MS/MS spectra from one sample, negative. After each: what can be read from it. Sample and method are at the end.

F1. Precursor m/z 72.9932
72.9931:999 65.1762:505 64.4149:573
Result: Composition C2HO3-; not identified further. May be an in-source fragment. Some main peaks are unassigned, so the spectrum may be mixed. Retention time: 48.8 min. Energy setting: 37.

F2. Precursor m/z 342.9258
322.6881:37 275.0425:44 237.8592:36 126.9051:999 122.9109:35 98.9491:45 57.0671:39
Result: Reads as inorganic or metal-containing ion. (p = 0.65). Retention time: 48.9 min. Energy setting: 37.

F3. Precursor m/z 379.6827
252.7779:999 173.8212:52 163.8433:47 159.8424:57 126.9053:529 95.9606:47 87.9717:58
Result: Reads as inorganic or metal-containing ion. (p = 0.65). Retention time: 49.0 min. Energy setting: 37.

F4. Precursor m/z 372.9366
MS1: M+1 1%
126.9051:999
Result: Reads as inorganic or metal-containing ion. (p = 0.65). Retention time: 49.0 min. Energy setting: 37.

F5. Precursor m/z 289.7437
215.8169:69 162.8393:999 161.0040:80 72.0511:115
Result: Reads as inorganic or metal-containing ion. (p = 0.65). Retention time: 49.1 min. Energy setting: 37.

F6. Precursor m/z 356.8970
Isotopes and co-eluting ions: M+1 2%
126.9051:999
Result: Reads as inorganic or metal-containing ion. (p = 0.65). Retention time: 49.1 min. Energy setting: 37.

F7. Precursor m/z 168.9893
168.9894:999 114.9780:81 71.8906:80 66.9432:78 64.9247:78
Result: Reads as inorganic or metal-containing ion. (p = 0.65). Retention time: 49.1 min. Energy setting: 37.

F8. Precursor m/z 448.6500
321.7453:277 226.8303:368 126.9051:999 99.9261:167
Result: Reads as inorganic or metal-containing ion. (p = 0.80). Retention time: 49.3 min. Energy setting: 37.

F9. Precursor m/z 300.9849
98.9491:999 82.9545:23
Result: Reads as inorganic or metal-containing ion. (p = 0.65) The spectrum may be mixed. Retention time: 49.5 min. Energy setting: 37.

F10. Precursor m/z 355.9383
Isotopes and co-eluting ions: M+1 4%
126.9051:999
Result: Reads as inorganic or metal-containing ion. (p = 0.65). Retention time: 49.6 min. Energy setting: 37.

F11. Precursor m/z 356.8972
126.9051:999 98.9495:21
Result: Reads as inorganic or metal-containing ion. (p = 0.65). Retention time: 49.6 min. Energy setting: 37.

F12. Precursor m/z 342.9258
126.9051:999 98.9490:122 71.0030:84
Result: Reads as inorganic or metal-containing ion. (p = 0.65). Retention time: 49.6 min. Energy setting: 37.

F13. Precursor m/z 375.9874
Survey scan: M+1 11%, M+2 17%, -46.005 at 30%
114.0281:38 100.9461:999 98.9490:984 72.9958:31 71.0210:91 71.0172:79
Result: Reads as inorganic or metal-containing ion. (p = 0.65). Retention time: 49.6 min. Energy setting: 37.

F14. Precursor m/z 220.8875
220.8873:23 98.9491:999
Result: Reads as inorganic or metal-containing ion. (p = 0.65). Retention time: 49.7 min. Energy setting: 37.

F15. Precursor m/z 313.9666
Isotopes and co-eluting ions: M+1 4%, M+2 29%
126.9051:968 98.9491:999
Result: Reads as inorganic or metal-containing ion. (p = 0.65). Retention time: 49.7 min. Energy setting: 37.

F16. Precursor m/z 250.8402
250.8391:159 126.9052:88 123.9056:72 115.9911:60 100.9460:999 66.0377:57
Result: Reads as inorganic or metal-containing ion. (p = 0.65). Retention time: 49.9 min. Energy setting: 37.

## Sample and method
Source: Mus musculus
Mass spectrometer: Thermo Q Exactive Plus Orbitrap
Study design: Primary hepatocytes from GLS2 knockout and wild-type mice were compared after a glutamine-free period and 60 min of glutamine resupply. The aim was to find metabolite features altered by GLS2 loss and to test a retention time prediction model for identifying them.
Genotype: wild type
Treatment: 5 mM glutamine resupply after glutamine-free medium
Time: 60 min after glutamine
Material: primary hepatocytes
Run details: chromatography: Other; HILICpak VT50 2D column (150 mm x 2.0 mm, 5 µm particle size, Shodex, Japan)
Title: GLS2KO vs WT mouse hepatocytes
